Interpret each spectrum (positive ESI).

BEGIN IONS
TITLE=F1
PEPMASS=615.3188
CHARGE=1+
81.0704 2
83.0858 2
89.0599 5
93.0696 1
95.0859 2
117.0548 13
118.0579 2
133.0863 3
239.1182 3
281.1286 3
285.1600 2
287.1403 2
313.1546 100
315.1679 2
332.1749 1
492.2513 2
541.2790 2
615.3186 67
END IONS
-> By mass alone: 117.0548 C5H9O3+, 89.0599 C4H9O2+. Formula: undetermined. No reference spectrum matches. Retention 10.1 min.

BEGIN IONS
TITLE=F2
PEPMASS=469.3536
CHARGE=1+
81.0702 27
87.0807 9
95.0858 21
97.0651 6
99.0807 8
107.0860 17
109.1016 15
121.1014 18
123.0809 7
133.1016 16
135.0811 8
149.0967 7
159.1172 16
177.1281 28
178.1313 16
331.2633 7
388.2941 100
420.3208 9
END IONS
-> Ion formula probably C27H49O6+. This ion alone may not settle the call. Retention 11.5 min.
Peak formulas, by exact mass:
- m/z 177.1281 C12H17O+
- m/z 159.1172 C12H15+
- m/z 149.0967 C10H13O+
- m/z 135.0811 C9H11O+
- m/z 133.1016 C10H13+
- m/z 123.0809 C8H11O+
- m/z 121.1014 C9H13+
- m/z 109.1016 C8H13+
- m/z 107.0860 C8H11+
- m/z 99.0807 C6H11O+
- m/z 97.0651 C6H9O+
- m/z 95.0858 C7H11+
- m/z 87.0807 C5H11O+
- m/z 81.0702 C6H9+

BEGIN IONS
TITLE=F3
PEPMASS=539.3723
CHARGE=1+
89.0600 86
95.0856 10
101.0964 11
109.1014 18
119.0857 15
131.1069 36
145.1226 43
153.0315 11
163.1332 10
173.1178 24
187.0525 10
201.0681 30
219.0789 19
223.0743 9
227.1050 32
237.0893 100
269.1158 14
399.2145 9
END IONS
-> By mass alone: 173.1178 C9H17O3+, 163.1332 C8H19O3+, 145.1226 C8H17O2+, 131.1069 C7H15O2+, 119.0857 C9H11+, 109.1014 C8H13+, 101.0964 C6H13O+, 95.0856 C7H11+, 89.0600 C4H9O2+. Tentative formulas, best first: C27H56O8P+ 0.18. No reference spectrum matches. Retention 11.0 min.

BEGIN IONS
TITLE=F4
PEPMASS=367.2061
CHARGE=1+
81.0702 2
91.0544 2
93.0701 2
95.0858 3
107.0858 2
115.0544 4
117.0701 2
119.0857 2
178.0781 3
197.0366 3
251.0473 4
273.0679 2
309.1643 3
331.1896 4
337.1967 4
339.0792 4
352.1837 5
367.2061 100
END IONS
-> Precursor loses CH2O to 337.1967. By mass alone: 119.0857 C9H11+, 117.0701 C9H9+, 115.0544 C9H7+, 107.0858 C8H11+, 95.0858 C7H11+, 93.0701 C7H9+, 91.0544 C7H7+, 81.0702 C6H9+. Formula: undetermined. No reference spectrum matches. Retention 9.8 min.

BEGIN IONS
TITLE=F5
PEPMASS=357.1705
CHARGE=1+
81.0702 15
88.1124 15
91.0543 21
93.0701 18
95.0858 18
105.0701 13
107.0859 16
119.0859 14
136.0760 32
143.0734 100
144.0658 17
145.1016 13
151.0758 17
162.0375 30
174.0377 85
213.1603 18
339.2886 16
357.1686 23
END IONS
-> The ion is C21H25O5+. This scan alone may not settle the call. Much of the strong signal is not assigned to this ion. Retention 9.7 min.

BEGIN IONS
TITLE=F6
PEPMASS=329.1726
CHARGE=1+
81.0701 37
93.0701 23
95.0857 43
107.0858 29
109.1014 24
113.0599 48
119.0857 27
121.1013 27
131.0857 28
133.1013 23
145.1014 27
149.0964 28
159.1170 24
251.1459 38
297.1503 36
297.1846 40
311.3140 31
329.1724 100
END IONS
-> Ion formula probably C18H26NaO4+. Retention 10.4 min.
Peak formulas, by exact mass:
- m/z 329.1724 C18H26NaO4+ precursor
- m/z 159.1170 C12H15+
- m/z 149.0964 C10H13O+
- m/z 145.1014 C11H13+
- m/z 133.1013 C10H13+
- m/z 131.0857 C10H11+
- m/z 121.1013 C9H13+
- m/z 119.0857 C9H11+
- m/z 113.0599 C6H9O2+
- m/z 109.1014 C8H13+
- m/z 107.0858 C8H11+
- m/z 95.0857 C7H11+
- m/z 93.0701 C7H9+
- m/z 81.0701 C6H9+

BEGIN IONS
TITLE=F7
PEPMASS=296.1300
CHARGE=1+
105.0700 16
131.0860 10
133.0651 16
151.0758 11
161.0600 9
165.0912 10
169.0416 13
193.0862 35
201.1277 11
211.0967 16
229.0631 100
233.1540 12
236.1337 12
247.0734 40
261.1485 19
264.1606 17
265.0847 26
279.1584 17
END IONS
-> By mass alone: 131.0860 C10H11+, 105.0700 C8H9+. Formula: undetermined. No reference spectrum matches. Retention 8.3 min.

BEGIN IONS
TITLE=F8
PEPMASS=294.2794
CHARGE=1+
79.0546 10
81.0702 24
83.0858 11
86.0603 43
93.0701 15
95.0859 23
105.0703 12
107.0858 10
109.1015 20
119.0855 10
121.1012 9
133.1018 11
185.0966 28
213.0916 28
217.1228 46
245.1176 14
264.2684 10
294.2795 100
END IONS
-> Ion formula probably C19H36NO+. Retention 9.8 min.
Peak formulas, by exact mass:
- m/z 294.2795 C19H36NO+ precursor
- m/z 264.2684 C18H34N+
- m/z 133.1018 C10H13+
- m/z 121.1012 C9H13+
- m/z 119.0855 C9H11+
- m/z 109.1015 C8H13+
- m/z 107.0858 C8H11+
- m/z 105.0703 C8H9+
- m/z 95.0859 C7H11+
- m/z 93.0701 C7H9+
- m/z 86.0603 C4H8NO+
- m/z 83.0858 C6H11+
- m/z 81.0702 C6H9+
- m/z 79.0546 C6H7+

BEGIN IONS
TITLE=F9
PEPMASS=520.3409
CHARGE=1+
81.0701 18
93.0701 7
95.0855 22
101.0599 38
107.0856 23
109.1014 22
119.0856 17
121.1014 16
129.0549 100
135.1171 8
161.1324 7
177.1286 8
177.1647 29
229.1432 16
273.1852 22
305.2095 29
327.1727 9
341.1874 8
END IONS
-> By mass alone: 161.1324 C12H17+, 135.1171 C10H15+, 129.0549 C6H9O3+, 121.1014 C9H13+, 119.0856 C9H11+, 109.1014 C8H13+, 107.0856 C8H11+, 101.0599 C5H9O2+, 95.0855 C7H11+, 93.0701 C7H9+, 81.0701 C6H9+. Formula: undetermined. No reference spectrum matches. Retention 11.7 min.

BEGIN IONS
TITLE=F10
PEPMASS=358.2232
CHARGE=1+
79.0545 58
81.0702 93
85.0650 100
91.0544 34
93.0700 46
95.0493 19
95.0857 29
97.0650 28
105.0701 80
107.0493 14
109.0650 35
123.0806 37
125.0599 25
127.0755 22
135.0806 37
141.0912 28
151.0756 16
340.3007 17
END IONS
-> Ion formula probably C18H32NO6+. Retention 10.2 min.
Peak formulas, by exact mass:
- m/z 151.0756 C9H11O2+
- m/z 141.0912 C8H13O2+
- m/z 135.0806 C9H11O+
- m/z 127.0755 C7H11O2+
- m/z 125.0599 C7H9O2+
- m/z 123.0806 C8H11O+
- m/z 109.0650 C7H9O+
- m/z 107.0493 C7H7O+
- m/z 105.0701 C8H9+
- m/z 97.0650 C6H9O+
- m/z 95.0857 C7H11+
- m/z 95.0493 C6H7O+
- m/z 93.0700 C7H9+
- m/z 91.0544 C7H7+
- m/z 85.0650 C5H9O+
- m/z 81.0702 C6H9+
- m/z 79.0545 C6H7+

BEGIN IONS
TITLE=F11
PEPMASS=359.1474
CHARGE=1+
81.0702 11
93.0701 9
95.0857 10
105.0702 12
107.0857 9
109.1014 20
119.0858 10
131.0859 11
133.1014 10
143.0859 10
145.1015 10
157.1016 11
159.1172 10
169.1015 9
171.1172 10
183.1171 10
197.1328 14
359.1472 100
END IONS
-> Ion formula probably C18H24NaO6+. Retention 9.3 min.
Peak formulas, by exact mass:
- m/z 359.1472 C18H24NaO6+ precursor
- m/z 197.1328 C15H17+
- m/z 183.1171 C14H15+
- m/z 171.1172 C13H15+
- m/z 169.1015 C13H13+
- m/z 159.1172 C12H15+
- m/z 157.1016 C12H13+
- m/z 145.1015 C11H13+
- m/z 143.0859 C11H11+
- m/z 133.1014 C10H13+
- m/z 131.0859 C10H11+
- m/z 119.0858 C9H11+
- m/z 109.1014 C8H13+
- m/z 107.0857 C8H11+
- m/z 105.0702 C8H9+
- m/z 95.0857 C7H11+
- m/z 93.0701 C7H9+
- m/z 81.0702 C6H9+

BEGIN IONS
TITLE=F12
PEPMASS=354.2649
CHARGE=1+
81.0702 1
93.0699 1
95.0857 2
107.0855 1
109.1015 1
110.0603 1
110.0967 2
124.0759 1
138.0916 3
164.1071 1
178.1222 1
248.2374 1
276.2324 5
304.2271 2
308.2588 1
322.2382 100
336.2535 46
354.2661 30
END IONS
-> The ion is C20H36NO4+. Class: Prenol lipids. This scan alone may not settle the call. Retention 9.7 min.
Peak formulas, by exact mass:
- m/z 354.2661 C20H36NO4+ precursor
- m/z 336.2535 C20H34NO3+
- m/z 322.2382 C19H32NO3+
- m/z 276.2324 C18H30NO+

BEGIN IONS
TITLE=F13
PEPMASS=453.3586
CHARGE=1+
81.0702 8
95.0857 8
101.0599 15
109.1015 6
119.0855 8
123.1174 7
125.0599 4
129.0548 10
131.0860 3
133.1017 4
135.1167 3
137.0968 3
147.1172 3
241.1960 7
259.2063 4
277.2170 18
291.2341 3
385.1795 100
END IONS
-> Ion formula probably C27H49O5+. Much of the strong signal is not assigned to this ion. Retention 12.6 min.

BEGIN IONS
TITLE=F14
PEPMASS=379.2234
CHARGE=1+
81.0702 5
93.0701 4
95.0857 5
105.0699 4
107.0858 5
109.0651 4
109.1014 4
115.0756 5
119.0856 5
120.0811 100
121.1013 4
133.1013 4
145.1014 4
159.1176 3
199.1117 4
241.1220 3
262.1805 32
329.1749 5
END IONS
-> Ion formula probably C20H31N2O5+. Retention 9.0 min.
Peak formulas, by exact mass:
- m/z 262.1805 C16H24NO2+
- m/z 120.0811 C8H10N+
- m/z 119.0856 C9H11+
- m/z 115.0756 C6H11O2+
- m/z 109.0651 C7H9O+
- m/z 107.0858 C8H11+
- m/z 105.0699 C8H9+
- m/z 95.0857 C7H11+
- m/z 81.0702 C6H9+

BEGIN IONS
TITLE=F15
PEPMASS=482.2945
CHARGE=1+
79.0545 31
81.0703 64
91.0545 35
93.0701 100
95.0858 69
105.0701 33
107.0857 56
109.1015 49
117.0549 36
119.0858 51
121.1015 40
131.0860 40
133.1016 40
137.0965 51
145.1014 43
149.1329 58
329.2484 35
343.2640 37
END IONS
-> Ion formula probably C22H44NO10+. This ion alone may not settle the call. Retention 9.8 min.
Peak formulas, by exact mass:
- m/z 149.1329 C11H17+
- m/z 145.1014 C11H13+
- m/z 137.0965 C9H13O+
- m/z 133.1016 C10H13+
- m/z 131.0860 C10H11+
- m/z 121.1015 C9H13+
- m/z 119.0858 C9H11+
- m/z 117.0549 C5H9O3+
- m/z 109.1015 C8H13+
- m/z 107.0857 C8H11+
- m/z 105.0701 C8H9+
- m/z 95.0858 C7H11+
- m/z 93.0701 C7H9+
- m/z 91.0545 C7H7+
- m/z 81.0703 C6H9+
- m/z 79.0545 C6H7+

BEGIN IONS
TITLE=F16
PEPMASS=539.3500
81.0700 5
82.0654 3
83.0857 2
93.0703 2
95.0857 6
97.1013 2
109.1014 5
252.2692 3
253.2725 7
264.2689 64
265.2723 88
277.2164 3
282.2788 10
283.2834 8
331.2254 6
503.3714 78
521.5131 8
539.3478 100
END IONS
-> By mass alone: 109.1014 C8H13+, 95.0857 C7H11+, 81.0700 C6H9+. Formula: undetermined. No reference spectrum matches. Retention 12.4 min.

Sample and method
Source given for the study: environmental samples
Instrument: Q Exactive
Material: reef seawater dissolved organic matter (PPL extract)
Setting: coral reef, Moorea
Extract: solid-phase extraction (PPL)
Dataset: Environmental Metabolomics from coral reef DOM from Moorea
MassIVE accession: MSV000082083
